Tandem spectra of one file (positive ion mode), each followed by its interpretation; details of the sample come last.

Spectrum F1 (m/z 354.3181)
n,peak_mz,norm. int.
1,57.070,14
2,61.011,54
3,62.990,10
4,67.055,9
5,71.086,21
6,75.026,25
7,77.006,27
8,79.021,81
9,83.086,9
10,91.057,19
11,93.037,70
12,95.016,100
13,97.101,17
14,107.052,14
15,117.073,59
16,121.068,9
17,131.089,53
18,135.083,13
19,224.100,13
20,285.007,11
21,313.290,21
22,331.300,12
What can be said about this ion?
By mass alone: 97.101 C7H13+, 83.086 C6H11+, 71.086 C5H11+, 67.055 C5H7+, 57.070 C4H9+. No confident formula. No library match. Retention time: 6.0 min.

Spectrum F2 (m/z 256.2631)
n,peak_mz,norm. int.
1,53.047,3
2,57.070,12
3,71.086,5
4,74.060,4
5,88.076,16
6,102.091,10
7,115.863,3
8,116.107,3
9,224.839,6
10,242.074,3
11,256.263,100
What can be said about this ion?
Tentatively Palmitamide, CCCCCCCCCCCCCCCC(N)=O or a related isomer (C16H33NO, [M+H]+). Class: Fatty Acyls. (p = 0.68). Retention time: 5.9 min.
Peaks: 256.263 C16H34NO+ (precursor) | 116.107 C6H14NO+ (C10H20 lost) | 102.091 C5H12NO+ (C11H22 lost) | 88.076 C4H10NO+ (C12H24 lost) | 74.060 C3H8NO+ (C13H26 lost) | 71.086 C5H11+ (C11H23NO lost) | 57.070 C4H9+ (C12H25NO lost)
Possible structures for C16H33NO [M+H]+ (probability): 0.68 Palmitamide, CCCCCCCCCCCCCCCC(N)=O | 0.32 other

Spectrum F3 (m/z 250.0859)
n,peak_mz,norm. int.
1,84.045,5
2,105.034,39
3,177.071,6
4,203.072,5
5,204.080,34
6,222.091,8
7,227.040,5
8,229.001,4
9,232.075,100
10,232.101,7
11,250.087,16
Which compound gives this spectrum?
Tentatively 2-Cyano-3,3-diphenylacrylic acid, N#CC(C(=O)O)=C(c1ccccc1)c1ccccc1 (C16H11NO2, [M+H]+). (p = 0.67). Retention time: 6.0 min.
Peaks: 250.087 C16H12NO2+ (precursor) | 232.075 C16H10NO+ (H2O lost) | 222.091 C15H12NO+ (CO lost) | 204.080 C15H10N+ (CH2O2 lost) | 177.071 C14H9+ (C2H3NO2 lost) | 105.034 C7H5O+ (C9H7NO lost) | 84.045 C4H6NO+ (C12H6O lost)
Possible structures for C16H11NO2 [M+H]+ (probability): 0.67 2-Cyano-3,3-diphenylacrylic acid, N#CC(C(=O)O)=C(c1ccccc1)c1ccccc1 | 0.33 other

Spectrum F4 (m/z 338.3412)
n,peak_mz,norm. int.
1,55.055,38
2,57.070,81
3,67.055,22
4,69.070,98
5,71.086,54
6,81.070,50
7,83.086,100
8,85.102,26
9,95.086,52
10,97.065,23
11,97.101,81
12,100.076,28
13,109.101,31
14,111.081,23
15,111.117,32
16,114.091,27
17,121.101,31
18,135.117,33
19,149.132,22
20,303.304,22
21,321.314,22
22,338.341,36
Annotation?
Ion C22H44NO+, likely [M+H]+ of C22H43NO; structure open. Class: Fatty Acyls. (p = 0.94). Retention time: 6.3 min.
Peaks: 338.341 C22H44NO+ (precursor) | 303.304 C22H39+ (H2O + NH3 lost) | 149.132 C11H17+ (C11H27NO lost) | 135.117 C10H15+ | 121.101 C9H13+ | 114.091 C6H12NO+ | 111.117 C8H15+ | 111.081 C7H11O+ | 109.101 C8H13+ | 100.076 C5H10NO+ | 97.101 C7H13+ | 97.065 C6H9O+ | 95.086 C7H11+ | 85.102 C6H13+ | 83.086 C6H11+ | 81.070 C6H9+ | 71.086 C5H11+ | 69.070 C5H9+ | 67.055 C5H7+ | 57.070 C4H9+ | 55.055 C4H7+

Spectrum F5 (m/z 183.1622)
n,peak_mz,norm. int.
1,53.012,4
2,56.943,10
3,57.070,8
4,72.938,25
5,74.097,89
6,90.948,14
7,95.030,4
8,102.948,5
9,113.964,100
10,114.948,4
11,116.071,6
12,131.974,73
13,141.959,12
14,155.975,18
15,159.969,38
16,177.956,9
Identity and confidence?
By mass alone: 74.097 C4H12N+. No confident formula. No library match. Retention time: 6.2 min.

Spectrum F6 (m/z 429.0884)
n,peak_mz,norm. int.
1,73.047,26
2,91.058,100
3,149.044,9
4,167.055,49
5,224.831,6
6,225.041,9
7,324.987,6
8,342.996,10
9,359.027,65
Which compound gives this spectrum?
Reads as siloxane background ion. (p = 0.95). Retention time: 6.1 min.

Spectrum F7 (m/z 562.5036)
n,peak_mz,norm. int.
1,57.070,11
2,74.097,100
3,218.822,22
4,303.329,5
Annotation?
By mass alone: 74.097 C4H12N+, 57.070 C4H9+. Tentative formulas, best first: C32H68NO6+ (55% of fragment height). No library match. Retention time: 6.2 min.

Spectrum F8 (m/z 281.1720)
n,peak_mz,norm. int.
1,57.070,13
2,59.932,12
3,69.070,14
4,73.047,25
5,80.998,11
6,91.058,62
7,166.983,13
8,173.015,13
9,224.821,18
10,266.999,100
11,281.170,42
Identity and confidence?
Reads as siloxane background ion. (p = 0.95). Retention time: 5.6 min.

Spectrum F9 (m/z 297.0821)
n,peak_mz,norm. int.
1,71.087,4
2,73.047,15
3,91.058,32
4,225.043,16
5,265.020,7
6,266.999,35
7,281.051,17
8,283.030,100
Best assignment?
Probably not a sample metabolite as such: iron adduct ion, FeC10H25O4S+. (p = 0.68). Retention time: 5.6 min.

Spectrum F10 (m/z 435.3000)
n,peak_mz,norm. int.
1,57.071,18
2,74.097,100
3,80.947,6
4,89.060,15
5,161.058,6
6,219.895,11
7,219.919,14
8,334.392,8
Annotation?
Tentative formulas, best first: C28H39N2O2+ (42% of fragment height). Top candidate: [M+H]+ of C28H38N2O2. If C28H39N2O2+: fragments: 74.097 C4H12N+, 57.071 C4H9+. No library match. Retention time: 6.0 min.

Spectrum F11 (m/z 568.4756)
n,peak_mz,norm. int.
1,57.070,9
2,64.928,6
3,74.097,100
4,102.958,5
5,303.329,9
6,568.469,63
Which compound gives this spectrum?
By mass alone: 74.097 C4H12N+, 57.070 C4H9+. No confident formula. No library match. Retention time: 5.6 min.

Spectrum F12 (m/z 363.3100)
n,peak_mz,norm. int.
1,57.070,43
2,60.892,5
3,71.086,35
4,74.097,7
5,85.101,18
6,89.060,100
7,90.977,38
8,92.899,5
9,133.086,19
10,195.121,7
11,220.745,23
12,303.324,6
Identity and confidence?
Tentatively 3,6,9,12-Tetraoxatetracosan-1-ol, CCCCCCCCCCCCOCCOCCOCCOCCO or a related isomer (C20H42O5, [M+H]+). Class: Organooxygen compounds. (p = 0.58). Retention time: 5.7 min.
Peaks: 85.101 C6H13+ | 71.086 C5H11+ | 57.070 C4H9+
Possible structures for C20H42O5 [M+H]+ (probability): 0.58 3,6,9,12-Tetraoxatetracosan-1-ol, CCCCCCCCCCCCOCCOCCOCCOCCO | 0.04 2-[2-[2-[2-(3-methylundecoxy)ethoxy]ethoxy]ethoxy]ethanol, CCCCCCCCC(C)CCOCCOCCOCCOCCO | 0.03 2-[2-[2-[2-(5-methylundecoxy)ethoxy]ethoxy]ethoxy]ethanol, CCCCCCC(C)CCCCOCCOCCOCCOCCO | 0.35 other

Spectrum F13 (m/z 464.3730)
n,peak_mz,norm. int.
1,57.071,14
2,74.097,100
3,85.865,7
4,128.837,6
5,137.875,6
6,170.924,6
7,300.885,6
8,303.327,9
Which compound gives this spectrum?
Best ion formula, uncertain: C28H50NO4+. (p = 0.88). Retention time: 6.3 min.
Peaks: 74.097 C4H12N+ | 57.071 C4H9+

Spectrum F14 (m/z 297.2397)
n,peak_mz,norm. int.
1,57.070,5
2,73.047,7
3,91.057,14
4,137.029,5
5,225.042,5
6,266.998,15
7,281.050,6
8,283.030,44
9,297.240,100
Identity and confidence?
Reads as siloxane background ion. (p = 0.95). Retention time: 5.7 min.

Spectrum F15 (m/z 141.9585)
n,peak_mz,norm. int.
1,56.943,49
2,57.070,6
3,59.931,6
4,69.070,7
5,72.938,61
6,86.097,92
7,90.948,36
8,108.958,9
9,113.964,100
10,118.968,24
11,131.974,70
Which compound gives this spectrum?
Reads as inorganic or metal-containing ion. (p = 0.80). Retention time: 6.1 min.

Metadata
Instrument: Q Exactive HF
Run type: blank
Data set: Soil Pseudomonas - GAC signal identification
